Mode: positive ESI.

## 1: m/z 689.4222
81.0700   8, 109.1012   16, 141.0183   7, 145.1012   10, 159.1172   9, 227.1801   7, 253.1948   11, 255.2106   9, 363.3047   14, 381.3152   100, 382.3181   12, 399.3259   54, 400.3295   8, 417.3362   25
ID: Small ions: 159.1172 C12H15+, 145.1012 C11H13+, 141.0183 C6H5O4+, 109.1012 C8H13+, 81.0700 C6H9+. Formula candidates: C37H62NaO10+ (score 0.11, explains 95%). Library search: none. It comes off at 4.6 min.

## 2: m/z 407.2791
81.0701   12 [C6H9+], 114.0664   12, 147.1166   14 [C11H15+], 199.0642   46, 213.1640   21 [C16H21+], 217.0750   37, 241.0022   14, 243.1378   39, 307.2406   47, 335.2365   28 [C24H31O+], 353.2477   100 [C24H33O2+], 354.2505   14, 371.2572   28 [C24H35O3+], 389.2694   12 [C24H37O4+]
ID: [M+H]+ of C24H38O5, probably 3-alpha-7-beta-12-keto, CC(CCC(=O)O)C1CCC2C3C(O)CC4CC(O)CCC4(C)C3CC(=O)C12C. It comes off at 4.7 min.
Ranked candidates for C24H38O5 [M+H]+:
3-alpha-7-beta-12-keto, CC(CCC(=O)O)C1CCC2C3C(O)CC4CC(O)CCC4(C)C3CC(=O)C12C, p=0.72
not listed, p=0.28

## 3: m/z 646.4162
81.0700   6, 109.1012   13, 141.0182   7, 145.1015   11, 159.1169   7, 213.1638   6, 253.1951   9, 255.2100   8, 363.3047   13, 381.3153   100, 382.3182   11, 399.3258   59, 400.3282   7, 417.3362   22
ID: Likely formula C33H56O11 ([M+NH4]+, ion C33H60NO11+). It comes off at 4.7 min.

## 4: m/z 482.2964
69.0701   42 [C5H9+], 81.0700   57 [C6H9+], 95.0855   76 [C7H11+], 97.1012   46 [C7H13+], 109.1013   47 [C8H13+], 114.0662   31, 123.1167   42 [C9H15+], 141.0182   37 [C6H5O4+], 207.2113   35 [C15H27+], 217.1958   64 [C16H25+], 223.1699   44 [C14H23O2+], 235.2062   100 [C16H27O+], 253.2165   74 [C16H29O2+], 271.2289   54 [C19H29N+•]
ID: Ion formula probably C22H44NO10+. It comes off at 4.7 min.

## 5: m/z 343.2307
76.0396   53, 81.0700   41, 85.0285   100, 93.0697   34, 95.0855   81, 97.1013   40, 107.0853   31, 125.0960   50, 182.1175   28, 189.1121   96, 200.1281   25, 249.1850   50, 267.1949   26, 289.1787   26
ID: Small ions: 125.0960 C8H13O+, 107.0853 C8H11+, 97.1013 C7H13+, 95.0855 C7H11+, 93.0697 C7H9+, 85.0285 C4H5O2+, 81.0700 C6H9+, 76.0396 C2H6NO2+. No confident formula. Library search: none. It comes off at 4.7 min.

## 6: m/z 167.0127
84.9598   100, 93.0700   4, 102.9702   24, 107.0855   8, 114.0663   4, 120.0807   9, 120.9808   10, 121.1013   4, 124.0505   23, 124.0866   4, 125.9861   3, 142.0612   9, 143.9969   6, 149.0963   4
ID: Likely inorganic or metal-containing ion. This scan alone may not settle the call. It comes off at 4.7 min.

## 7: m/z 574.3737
81.0701   14 [C6H9+], 85.0286   8 [C4H5O2+], 93.0700   7 [C7H9+], 95.0856   8 [C7H11+], 107.0855   4 [C8H11+], 109.1013   4 [C8H13+], 113.0233   4 [C5H5O3+], 135.1168   8 [C10H15+], 141.0180   9 [C6H5O4+], 149.1323   7 [C11H17+], 301.2438   4, 398.3419   69 [C27H44NO+], 399.3448   9, 574.3745   100 [C33H52NO7+ precursor]
ID: Ion formula probably C33H52NO7+. It comes off at 4.7 min.

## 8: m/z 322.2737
62.0605   100 [C2H8NO+], 67.0546   13 [C5H7+], 79.0544   8 [C6H7+], 81.0699   17 [C6H9+], 93.0700   10 [C7H9+], 95.0856   14 [C7H11+], 107.0856   12 [C8H11+], 109.1013   5 [C8H13+], 121.1008   4 [C9H13+], 123.1168   5 [C9H15+], 135.1169   8 [C10H15+], 173.1331   4 [C13H17+], 243.2112   4 [C18H27+], 322.2725   12 [C20H36NO2+ precursor]
ID: Tentatively the lipid NAE 18:3 (C20H35NO2, [M+H]+). It comes off at 4.7 min.

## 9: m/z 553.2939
60.0812   16 [C3H10N+], 79.0544   7 [C6H7+], 84.0809   8 [C5H10N+], 85.0285   100 [C4H5O2+], 91.0542   9 [C7H7+], 93.0699   8 [C7H9+], 105.0699   6 [C8H9+], 117.0698   7 [C9H9+], 119.0855   7 [C9H11+], 122.0270   9 [C3H8NO2S+], 130.0863   22 [C6H12NO2+], 131.0854   8 [C10H11+], 144.1019   12 [C7H14NO2+], 553.2943   33 [C28H45N2O7S+ precursor]
ID: Ion formula probably C28H45N2O7S+. This ion alone may not settle the call. It comes off at 4.7 min.

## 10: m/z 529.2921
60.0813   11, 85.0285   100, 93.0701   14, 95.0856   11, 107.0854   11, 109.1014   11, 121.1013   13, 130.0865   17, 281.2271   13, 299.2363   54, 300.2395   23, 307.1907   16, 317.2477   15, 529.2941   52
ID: Small ions: 130.0865 C6H12NO2+, 121.1013 C9H13+, 109.1014 C8H13+, 107.0854 C8H11+, 95.0856 C7H11+, 93.0701 C7H9+, 85.0285 C4H5O2+, 60.0813 C3H10N+. Formula candidates: C26H45N2O7S+ (score 0.10, explains 100%). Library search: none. It comes off at 4.7 min.

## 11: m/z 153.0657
56.9653   2, 61.0401   2, 68.0077   2, 77.0130   8 [C4HN2+], 86.0181   3, 89.0231   1, 100.0287   3, 108.0447   1 [C6H6NO+], 110.0601   4 [C6H8NO+], 122.0236   1 [C6H4NO2+], 126.0551   3 [C6H8NO2+], 135.0554   1 [C7H7N2O+], 136.0394   4 [C7H6NO2+], 153.0659   100 [C7H9N2O2+ precursor]
ID: [M+H]+ of C7H8N2O2, probably N1-Methyl-2-pyridone-5-carboxamide, Cn1cc(C(N)=O)ccc1=O. It comes off at 4.7 min.
Ranked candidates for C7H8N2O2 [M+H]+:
N1-Methyl-2-pyridone-5-carboxamide, Cn1cc(C(N)=O)ccc1=O, p=0.86
not listed, p=0.14

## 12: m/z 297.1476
61.0401   100, 81.0701   23 [C6H9+], 93.0700   14 [C7H9+], 95.0856   20 [C7H11+], 107.0856   17 [C8H11+], 131.0492   57 [C9H7O+], 133.0648   17 [C9H9O+], 147.0440   67 [C9H7O2+], 177.0908   14 [C11H13O2+], 209.0964   19 [C15H13O+], 225.0914   74 [C15H13O2+], 237.0916   17 [C16H13O2+], 279.1369   34 [C19H19O2+], 297.1478   91 [C19H21O3+ precursor]
ID: Ion formula probably C19H21O3+. It comes off at 4.7 min.

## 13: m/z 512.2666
76.0395   100 [C2H6NO2+], 81.0699   14 [C6H9+], 85.0648   20 [C5H9O+], 95.0855   11 [C7H11+], 109.1012   13 [C8H13+], 121.1011   11 [C9H13+], 133.1014   18 [C10H13+], 135.1170   15 [C10H15+], 145.1018   15 [C11H13+], 161.1327   11 [C12H17+], 321.2576   22 [C24H33+], 335.2180   16, 337.2346   11, 339.2681   16 [C24H35O+]
ID: Likely formula C26H41NO7S ([M+H]+, ion C26H42NO7S+). It comes off at 4.7 min.
Ranked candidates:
CC(CCC(=O)NCC(=O)O)C1CCC2C3CC=C4CC(OS(=O)(=O)O)CCC4(C)C3CCC12C as [M+H]+, p=0.27
CC(CCC(=O)NCC(=O)O)C1CCC2C3C(O)CC4CC(OS(=O)(=O)O)CCC4(C)C3CCC12C as [M+H-H2O]+, p=0.05
not listed, p=0.68

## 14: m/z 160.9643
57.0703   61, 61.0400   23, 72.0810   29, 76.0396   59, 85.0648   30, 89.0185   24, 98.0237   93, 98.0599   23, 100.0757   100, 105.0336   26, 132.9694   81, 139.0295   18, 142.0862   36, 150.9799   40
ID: Mass differences fit CO to 132.9694. No confident formula. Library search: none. It comes off at 4.7 min.

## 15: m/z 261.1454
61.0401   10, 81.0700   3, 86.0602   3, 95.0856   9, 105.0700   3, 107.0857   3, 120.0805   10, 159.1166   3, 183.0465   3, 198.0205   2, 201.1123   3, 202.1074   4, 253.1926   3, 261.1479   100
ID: Small ions: 107.0857 C8H11+, 105.0700 C8H9+, 95.0856 C7H11+, 86.0602 C4H8NO+, 81.0700 C6H9+. No confident formula. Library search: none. It comes off at 4.7 min.

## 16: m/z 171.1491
55.0547   19 [C4H7+], 61.0400   13, 69.0702   16 [C5H9+], 72.0446   36 [C3H6NO+], 83.0857   19 [C6H11+], 84.0445   29 [C4H6NO+], 89.0710   44 [C3H9N2O+], 97.0649   19 [C6H9O+], 98.0239   18, 100.0757   64 [C5H10NO+], 126.0914   19 [C7H12NO+], 130.0500   29, 154.0865   25, 171.1492   100 [C9H19N2O+ precursor]
ID: [M+H]+ of C9H18N2O; a weak lead is 3-Cyclohexyl-1,1-dimethylurea, CN(C)C(=O)NC1CCCCC1 or something close to it. It comes off at 4.7 min.
Ranked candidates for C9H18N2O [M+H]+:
3-Cyclohexyl-1,1-dimethylurea, CN(C)C(=O)NC1CCCCC1, p=0.42
not listed, p=0.58

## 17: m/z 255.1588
57.0704   41 [C4H9+], 81.0337   32 [C5H5O+], 83.0857   47 [C6H11+], 97.1012   51 [C7H13+], 111.1168   37 [C8H15+], 116.9972   43, 135.0076   30, 152.9736   59, 159.0191   50, 170.9845   50, 177.0296   100, 188.0705   30, 194.9953   33, 195.1380   95 [C12H19O2+]
ID: Likely formula C14H22O4 ([M+H]+, ion C14H23O4+). It comes off at 4.7 min.

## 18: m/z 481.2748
61.0401   29, 69.0704   12 [C5H9+], 81.0700   11 [C6H9+], 95.0857   16 [C7H11+], 97.1010   10 [C7H13+], 109.1013   16 [C8H13+], 114.0664   19, 121.1014   17 [C9H13+], 135.1169   16 [C10H15+], 191.1795   54 [C14H23+], 209.1901   68 [C14H25O+], 227.2008   100 [C14H27O2+], 305.1715   22 [C13H25N2O6+], 305.2084   42
ID: Ion formula probably C21H41N2O10+. This ion alone may not settle the call. It comes off at 4.8 min.

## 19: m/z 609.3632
97.0649   23 [C6H9O+], 109.1013   13 [C8H13+], 114.0662   100, 141.0181   19 [C6H5O4+], 174.9801   32, 177.1276   17 [C12H17O+], 186.9809   14, 202.9757   28, 290.9904   41, 379.2999   15 [C27H39O+], 397.3105   38 [C27H41O2+], 415.3211   52 [C27H43O3+], 433.3312   73 [C27H45O4+], 451.1894   13
ID: Likely formula C33H52O10 ([M+H]+, ion C33H53O10+). This scan alone may not settle the call. It comes off at 4.8 min.

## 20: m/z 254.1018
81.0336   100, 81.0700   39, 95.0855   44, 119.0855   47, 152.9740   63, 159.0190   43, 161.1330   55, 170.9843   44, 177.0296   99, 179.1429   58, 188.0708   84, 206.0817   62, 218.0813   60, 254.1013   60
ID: Likely calcium adduct ion: CaC6H20N3O5+. It comes off at 4.8 min.

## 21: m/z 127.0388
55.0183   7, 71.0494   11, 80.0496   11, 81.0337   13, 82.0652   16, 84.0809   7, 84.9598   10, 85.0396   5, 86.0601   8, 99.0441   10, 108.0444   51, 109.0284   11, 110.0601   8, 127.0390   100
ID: Mass differences fit H2O to 109.0284, CO to 99.0441, CH2O2 to 81.0337. Small ions: 109.0284 C6H5O2+, 99.0441 C5H7O2+, 85.0396 C3H5N2O+, 81.0337 C5H5O+, 71.0494 C4H7O+, 55.0183 C3H3O+. No confident formula. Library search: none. It comes off at 4.8 min.

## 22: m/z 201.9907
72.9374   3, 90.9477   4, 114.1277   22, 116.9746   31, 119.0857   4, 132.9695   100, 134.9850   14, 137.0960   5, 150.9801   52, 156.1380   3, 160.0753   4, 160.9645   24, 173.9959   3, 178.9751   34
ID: Likely inorganic or metal-containing ion. It comes off at 4.8 min.

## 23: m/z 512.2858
76.0396   11, 95.0855   10 [C7H11+], 109.1011   8 [C8H13+], 114.0662   8, 121.1011   22 [C9H13+], 133.1013   7 [C10H13+], 159.1168   7 [C12H15+], 255.2103   26 [C19H27+], 273.2207   22 [C19H29O+], 301.2151   21 [C20H29O2+], 319.2265   100 [C20H31O3+], 320.2295   8, 335.2190   7, 337.2352   32
ID: Likely formula C26H38O9 ([M+NH4]+, ion C26H42NO9+). It comes off at 4.8 min.

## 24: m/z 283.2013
61.0400   19, 81.0699   10 [C6H9+], 93.0698   27 [C7H9+], 95.0854   13 [C7H11+], 98.0600   100 [C5H8NO+], 107.0855   15 [C8H11+], 109.1012   9 [C8H13+], 116.0706   95 [C5H10NO2+], 121.1010   14 [C9H13+], 135.0805   12 [C9H11O+], 159.0765   41 [C6H11N2O3+], 163.1479   21 [C12H19+], 205.1589   15 [C14H21O+], 223.1694   11 [C14H23O2+]
ID: Ion formula probably C15H27N2O3+. This spectrum alone may not be enough to confirm it. It comes off at 4.8 min.

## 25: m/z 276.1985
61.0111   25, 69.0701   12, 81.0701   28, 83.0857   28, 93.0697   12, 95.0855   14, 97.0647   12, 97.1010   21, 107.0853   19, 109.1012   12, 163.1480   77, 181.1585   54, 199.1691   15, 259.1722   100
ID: Mass differences fit NH3 to 259.1722. Formula candidates: C14H30NO2S+ (score 0.79, explains 93%). The first would be C14H29NO2S as [M+H]+. Under C14H30NO2S+: main product ions: 259.1722 C14H27O2S+, 199.1691 C12H23O2+, 181.1585 C12H21O+, 163.1480 C12H19+, 109.1012 C8H13+, 107.0853 C8H11+, 97.1010 C7H13+, 97.0647 C6H9O+, 95.0855 C7H11+, 93.0697 C7H9+, 83.0857 C6H11+, 81.0701 C6H9+, 69.0701 C5H9+, 61.0111 C2H5S+. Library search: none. It comes off at 4.8 min.

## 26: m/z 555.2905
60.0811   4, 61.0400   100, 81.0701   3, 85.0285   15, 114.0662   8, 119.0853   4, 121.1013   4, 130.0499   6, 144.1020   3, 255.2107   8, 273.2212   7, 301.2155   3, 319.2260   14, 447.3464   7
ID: Small ions: 130.0499 C5H8NO3+, 114.0662 C4H8N3O+, 85.0285 C4H5O2+. Formula candidates: C27H43N2O10+ (score 0.50, explains 90%). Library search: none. It comes off at 4.8 min.

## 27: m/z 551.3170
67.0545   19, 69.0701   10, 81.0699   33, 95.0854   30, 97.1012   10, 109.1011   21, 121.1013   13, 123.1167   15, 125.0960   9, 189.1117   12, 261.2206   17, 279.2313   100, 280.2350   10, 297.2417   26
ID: Formula candidates: C25H47N2O11+ (score 0.74, explains 96%). The first would be C25H43NO11 as [M+NH4]+. Under C25H47N2O11+: fragment formulas: 297.2417 C18H33O3+, 279.2313 C18H31O2+, 261.2206 C18H29O+, 189.1117 C9H17O4+, 125.0960 C8H13O+, 123.1167 C9H15+, 121.1013 C9H13+, 109.1011 C8H13+, 97.1012 C7H13+, 95.0854 C7H11+, 81.0699 C6H9+, 69.0701 C5H9+, 67.0545 C5H7+. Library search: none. It comes off at 4.8 min.

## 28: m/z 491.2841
67.0545   30 [C5H7+], 69.0701   18 [C5H9+], 81.0699   50 [C6H9+], 93.0700   15 [C7H9+], 95.0855   40 [C7H11+], 97.1011   19 [C7H13+], 109.1011   30 [C8H13+], 121.1011   23 [C9H13+], 123.1166   24 [C9H15+], 139.1117   16 [C9H15O+], 141.0181   15 [C6H5O4+], 261.2210   17 [C18H29O+], 279.2312   100 [C18H31O2+], 297.2408   15
ID: Likely formula C24H42O10 ([M+H]+, ion C24H43O10+). It comes off at 4.8 min.
Ranked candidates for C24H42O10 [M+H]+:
9-Hydroxy-10-O-glucuronoside-12Z-octadecenoate, CCCCCC=CCC(OC1OC(C(=O)O)C(O)C(O)C1O)C(O)CCCCCCCC(=O)O, p=0.10
12-Hydroxy-13-O-glucuronoside-octadec-9Z-enoate, CCCCCC(O)C(CC=CCCCCCCCC(=O)O)OC1OC(C(=O)O)C(O)C(O)C1O, p=0.08
12-O-Glucuronoside-13-hydroxyoctadec-9Z-enoate, CCCCCC(OC1OC(C(=O)O)C(O)C(O)C1O)C(O)CC=CCCCCCCCC(=O)O, p=0.08
not listed, p=0.74

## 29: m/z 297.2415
57.0703   7 [C4H9+], 61.0400   100, 67.0544   12 [C5H7+], 69.0702   16 [C5H9+], 81.0699   26 [C6H9+], 83.0856   6 [C6H11+], 93.0699   12 [C7H9+], 95.0857   20 [C7H11+], 97.1014   11 [C7H13+], 109.1012   17 [C8H13+], 119.0851   6 [C9H11+], 121.1008   13 [C9H13+], 133.0647   72 [C9H9O+], 279.2321   14 [C18H31O2+]
ID: Ion formula probably C18H33O3+. May be an in-source fragment. It comes off at 4.8 min.

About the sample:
Source: Homo sapiens
MS platform: Q Exactive
This injection: clinical group: no diabetes, overweight; method: C18 RP-UHPLC, positive mode, Q Exactive; material: urine
Study: IIN - Seed Urine Data
Tags: Urine, Diabetes, Human
